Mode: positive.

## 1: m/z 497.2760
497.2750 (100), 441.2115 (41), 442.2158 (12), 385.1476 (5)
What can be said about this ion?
Best ion formula, uncertain: C27H37N4O5+. A better scan would help confirm this. Retention 5.9 min.

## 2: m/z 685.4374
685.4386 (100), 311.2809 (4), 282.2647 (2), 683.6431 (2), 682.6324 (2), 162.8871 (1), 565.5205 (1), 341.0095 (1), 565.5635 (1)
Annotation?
Best ion formula, uncertain: C37H67O7P2+. A better scan would help confirm this. Retention 7.1 min.

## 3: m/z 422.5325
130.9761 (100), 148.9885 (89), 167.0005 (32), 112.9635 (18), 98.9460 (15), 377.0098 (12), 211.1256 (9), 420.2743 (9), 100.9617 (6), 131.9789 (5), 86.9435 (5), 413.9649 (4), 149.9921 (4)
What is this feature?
Likely inorganic or metal-containing ion. Estimated probability 0.80. Retention 4.7 min.

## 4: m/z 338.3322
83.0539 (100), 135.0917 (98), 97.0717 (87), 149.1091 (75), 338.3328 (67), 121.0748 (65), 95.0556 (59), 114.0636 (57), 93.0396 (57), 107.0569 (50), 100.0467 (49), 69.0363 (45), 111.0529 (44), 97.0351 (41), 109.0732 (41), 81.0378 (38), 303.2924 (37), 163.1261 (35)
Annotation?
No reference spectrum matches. No formula scored well. Small ions: 135.0917 C8H11N2+. Retention 6.8 min.

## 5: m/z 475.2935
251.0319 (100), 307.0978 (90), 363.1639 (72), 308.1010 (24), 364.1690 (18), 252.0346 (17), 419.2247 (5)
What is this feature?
Best ion formula, uncertain: C26H35N8O+. This ion alone may not settle the call. Much of the strong signal is not assigned to this ion. Retention 5.6 min.

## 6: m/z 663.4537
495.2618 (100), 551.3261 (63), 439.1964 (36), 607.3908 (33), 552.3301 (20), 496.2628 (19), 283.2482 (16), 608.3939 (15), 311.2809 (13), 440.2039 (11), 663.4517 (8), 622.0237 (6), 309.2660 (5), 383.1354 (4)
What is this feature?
The ion is C42H64O4P+. A better scan would help confirm this. Retention 7.1 min.

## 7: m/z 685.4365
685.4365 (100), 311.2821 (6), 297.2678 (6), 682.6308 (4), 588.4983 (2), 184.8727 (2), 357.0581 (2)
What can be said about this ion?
The ion is C42H63NaO4P+. This ion alone may not settle the call. Retention 7.0 min.

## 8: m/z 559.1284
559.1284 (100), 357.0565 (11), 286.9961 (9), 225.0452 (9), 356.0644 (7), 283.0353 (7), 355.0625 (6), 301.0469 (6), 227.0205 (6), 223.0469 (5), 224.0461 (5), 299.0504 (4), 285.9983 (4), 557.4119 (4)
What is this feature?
Best ion formula, uncertain: C26H25ClN6NaO3S+. A better scan would help confirm this. Estimated probability 0.69. Retention 6.2 min.
Fragment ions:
  285.9983: C11H6ClN3NaO3+
  559.1284: C26H25ClN6NaO3S+ precursor
Ranked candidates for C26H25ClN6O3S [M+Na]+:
  N#CCCN(C1CCCC1)S(=O)(=O)c1ccc(Nc2ncc3c(n2)-c2ccc(Cl)cc2NC(=O)C3)cc1 (0.08)
  [C-]#[N+]CCN(C1CCCC1)S(=O)(=O)c1ccc(Nc2ncc3c(n2)-c2ccc(Cl)cc2NC(=O)C3)cc1 (0.03)
  none of these (0.89)

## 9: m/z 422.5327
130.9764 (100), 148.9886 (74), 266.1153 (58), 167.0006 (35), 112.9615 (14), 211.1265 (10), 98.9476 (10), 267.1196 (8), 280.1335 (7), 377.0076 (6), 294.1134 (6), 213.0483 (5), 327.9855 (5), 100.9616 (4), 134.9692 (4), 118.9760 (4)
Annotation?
Likely inorganic or metal-containing ion. A better scan would help confirm this. Estimated probability 0.78. Retention 4.7 min.

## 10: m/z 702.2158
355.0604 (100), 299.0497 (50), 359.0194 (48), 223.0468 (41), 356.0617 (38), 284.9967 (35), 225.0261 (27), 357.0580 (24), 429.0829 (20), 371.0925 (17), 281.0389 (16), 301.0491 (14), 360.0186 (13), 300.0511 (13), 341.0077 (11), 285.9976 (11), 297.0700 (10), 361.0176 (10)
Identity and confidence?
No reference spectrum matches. Ranked ion formulas (unconfirmed): C32H36N3O15+ (100% of fragment height). Retention 6.9 min.

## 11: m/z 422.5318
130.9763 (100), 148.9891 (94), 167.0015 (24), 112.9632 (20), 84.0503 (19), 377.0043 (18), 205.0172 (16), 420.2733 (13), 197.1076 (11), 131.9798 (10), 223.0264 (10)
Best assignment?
Likely inorganic or metal-containing ion. Estimated probability 0.80. Retention 5.4 min.

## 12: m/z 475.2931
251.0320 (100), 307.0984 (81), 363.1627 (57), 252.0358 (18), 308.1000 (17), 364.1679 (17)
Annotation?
Best ion formula, uncertain: C26H35N8O+. This ion alone may not settle the call. Much of the strong signal is not assigned to this ion. Retention 5.7 min.

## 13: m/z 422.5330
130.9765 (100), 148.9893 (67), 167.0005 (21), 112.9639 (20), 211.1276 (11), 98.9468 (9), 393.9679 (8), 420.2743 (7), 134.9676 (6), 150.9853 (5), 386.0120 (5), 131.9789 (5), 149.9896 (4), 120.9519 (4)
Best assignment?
Likely inorganic or metal-containing ion. Estimated probability 0.80. Retention 4.8 min.

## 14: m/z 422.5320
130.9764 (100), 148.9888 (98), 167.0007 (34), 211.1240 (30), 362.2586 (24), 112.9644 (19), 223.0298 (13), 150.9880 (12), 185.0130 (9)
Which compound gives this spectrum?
Likely inorganic or metal-containing ion. Estimated probability 0.80. Retention 5.4 min.

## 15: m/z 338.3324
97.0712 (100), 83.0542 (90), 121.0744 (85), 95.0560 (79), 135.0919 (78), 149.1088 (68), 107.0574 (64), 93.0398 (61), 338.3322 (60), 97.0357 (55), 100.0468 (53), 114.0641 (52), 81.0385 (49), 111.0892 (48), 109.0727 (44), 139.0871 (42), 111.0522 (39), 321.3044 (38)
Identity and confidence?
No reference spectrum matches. No formula scored well. Precursor loses NH3 to 321.3044. Small ions: 135.0919 C8H11N2+. Retention 6.8 min.

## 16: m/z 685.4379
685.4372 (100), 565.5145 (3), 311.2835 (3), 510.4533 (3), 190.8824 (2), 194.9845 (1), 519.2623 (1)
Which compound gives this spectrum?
Best ion formula, uncertain: C37H67O7P2+. A better scan would help confirm this. Retention 7.1 min.

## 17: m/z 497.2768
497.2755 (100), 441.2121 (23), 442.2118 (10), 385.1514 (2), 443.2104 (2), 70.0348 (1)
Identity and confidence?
Best ion formula, uncertain: C26H34N8NaO+. A better scan would help confirm this. Estimated probability 0.77. Retention 5.7 min.
Fragment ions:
  441.2121: C22H26N8NaO+ (C4H8 lost)
  497.2755: C26H34N8NaO+ precursor

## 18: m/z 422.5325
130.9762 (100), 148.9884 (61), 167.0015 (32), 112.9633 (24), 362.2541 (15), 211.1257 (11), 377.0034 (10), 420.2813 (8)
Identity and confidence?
Likely inorganic or metal-containing ion. Estimated probability 0.80. Retention 5.4 min.

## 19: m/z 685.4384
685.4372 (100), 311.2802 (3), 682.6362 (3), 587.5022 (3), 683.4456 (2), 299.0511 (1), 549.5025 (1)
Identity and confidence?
Best ion formula, uncertain: C37H67O7P2+. A better scan would help confirm this. Retention 7.1 min.

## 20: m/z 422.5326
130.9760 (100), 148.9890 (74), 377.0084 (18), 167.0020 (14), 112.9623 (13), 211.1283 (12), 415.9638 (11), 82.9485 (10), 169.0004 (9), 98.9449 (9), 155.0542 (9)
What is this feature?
Likely inorganic or metal-containing ion. Estimated probability 0.80. Retention 5.5 min.

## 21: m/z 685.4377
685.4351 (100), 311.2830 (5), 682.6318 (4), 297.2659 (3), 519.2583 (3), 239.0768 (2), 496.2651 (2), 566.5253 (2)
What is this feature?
Best ion formula, uncertain: C37H67O7P2+. A better scan would help confirm this. Retention 7.0 min.

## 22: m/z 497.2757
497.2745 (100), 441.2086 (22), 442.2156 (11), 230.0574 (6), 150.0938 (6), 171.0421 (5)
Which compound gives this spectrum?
Best ion formula, uncertain: C27H37N4O5+. A better scan would help confirm this. Retention 5.8 min.

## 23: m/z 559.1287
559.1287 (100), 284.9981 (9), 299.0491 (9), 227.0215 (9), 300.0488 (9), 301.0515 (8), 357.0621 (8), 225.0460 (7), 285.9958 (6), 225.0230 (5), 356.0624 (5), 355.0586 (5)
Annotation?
Best ion formula, uncertain: C26H25ClN6NaO3S+. A better scan would help confirm this. Estimated probability 0.66. Retention 6.2 min.
Fragment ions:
  356.0624: C18H15ClN3OS+
  357.0621: C17H11ClN6Na+
  559.1287: C26H25ClN6NaO3S+ precursor
Ranked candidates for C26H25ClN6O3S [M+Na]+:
  N#CCCN(C1CCCC1)S(=O)(=O)c1ccc(Nc2ncc3c(n2)-c2ccc(Cl)cc2NC(=O)C3)cc1 (0.08)
  [C-]#[N+]CCN(C1CCCC1)S(=O)(=O)c1ccc(Nc2ncc3c(n2)-c2ccc(Cl)cc2NC(=O)C3)cc1 (0.03)
  none of these (0.89)

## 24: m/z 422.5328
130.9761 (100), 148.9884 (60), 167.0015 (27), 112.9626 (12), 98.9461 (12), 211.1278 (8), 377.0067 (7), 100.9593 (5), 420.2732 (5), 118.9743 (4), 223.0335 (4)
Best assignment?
Likely inorganic or metal-containing ion. Estimated probability 0.80. Retention 4.7 min.

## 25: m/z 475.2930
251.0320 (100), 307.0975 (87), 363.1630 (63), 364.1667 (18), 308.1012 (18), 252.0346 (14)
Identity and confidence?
Best ion formula, uncertain: C26H35N8O+. This ion alone may not settle the call. Much of the strong signal is not assigned to this ion. Retention 5.7 min.

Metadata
Organism: Staphylococcus sp.
Instrument: impact HD
Medium: TSB
Material: culture extract of skin isolate
Extract: SPE HLB, 100% MeOH elution
Setting: human skin isolate
Data set: Human Skin Microbiome Isolates
MassIVE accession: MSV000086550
